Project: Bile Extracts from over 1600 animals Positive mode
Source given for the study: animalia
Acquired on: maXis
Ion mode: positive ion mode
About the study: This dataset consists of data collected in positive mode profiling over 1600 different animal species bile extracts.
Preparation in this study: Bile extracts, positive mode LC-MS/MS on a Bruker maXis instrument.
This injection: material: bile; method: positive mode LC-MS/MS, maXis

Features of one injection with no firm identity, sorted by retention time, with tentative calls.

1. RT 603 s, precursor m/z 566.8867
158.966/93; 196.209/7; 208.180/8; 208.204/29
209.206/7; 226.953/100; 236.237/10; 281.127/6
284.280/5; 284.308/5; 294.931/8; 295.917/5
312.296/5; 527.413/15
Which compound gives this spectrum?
Reads as inorganic or metal-containing ion. A better scan would help confirm this.

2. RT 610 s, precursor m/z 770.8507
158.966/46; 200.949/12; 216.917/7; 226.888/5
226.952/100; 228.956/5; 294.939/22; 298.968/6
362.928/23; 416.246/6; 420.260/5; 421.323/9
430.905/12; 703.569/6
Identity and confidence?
Probably not a sample metabolite as such: salt cluster ion, C11H7O18F6Na10+. A better scan would help confirm this.

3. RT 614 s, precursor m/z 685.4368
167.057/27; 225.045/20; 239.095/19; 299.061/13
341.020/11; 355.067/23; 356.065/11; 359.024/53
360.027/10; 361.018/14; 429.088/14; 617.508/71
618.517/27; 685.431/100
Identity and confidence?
Reads as siloxane background ion. A better scan would help confirm this.

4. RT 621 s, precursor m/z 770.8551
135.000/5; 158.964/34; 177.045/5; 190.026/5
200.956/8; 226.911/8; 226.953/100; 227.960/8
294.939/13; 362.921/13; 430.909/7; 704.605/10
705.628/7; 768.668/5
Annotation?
Probably not a sample metabolite as such: salt cluster ion, C11H7O18F6Na10+. A better scan would help confirm this.

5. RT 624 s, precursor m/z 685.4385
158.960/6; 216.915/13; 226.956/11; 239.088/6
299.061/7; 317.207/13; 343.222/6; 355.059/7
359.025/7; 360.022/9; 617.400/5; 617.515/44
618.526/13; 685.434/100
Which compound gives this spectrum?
Reads as siloxane background ion. A better scan would help confirm this.

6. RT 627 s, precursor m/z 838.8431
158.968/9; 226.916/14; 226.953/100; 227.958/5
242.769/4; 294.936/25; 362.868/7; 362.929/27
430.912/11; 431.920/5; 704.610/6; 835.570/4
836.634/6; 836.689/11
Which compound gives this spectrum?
Probably not a sample metabolite as such: salt cluster ion, C12H8O20F6Na11+.

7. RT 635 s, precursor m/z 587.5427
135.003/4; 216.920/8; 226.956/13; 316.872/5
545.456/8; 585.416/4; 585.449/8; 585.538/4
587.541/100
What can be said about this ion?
Reads as inorganic or metal-containing ion. A better scan would help confirm this.

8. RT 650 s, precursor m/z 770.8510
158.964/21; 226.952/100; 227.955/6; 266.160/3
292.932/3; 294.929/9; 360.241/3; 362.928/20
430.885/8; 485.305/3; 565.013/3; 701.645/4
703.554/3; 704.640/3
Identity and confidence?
Probably not a sample metabolite as such: salt cluster ion, C11H7O18F6Na10+.
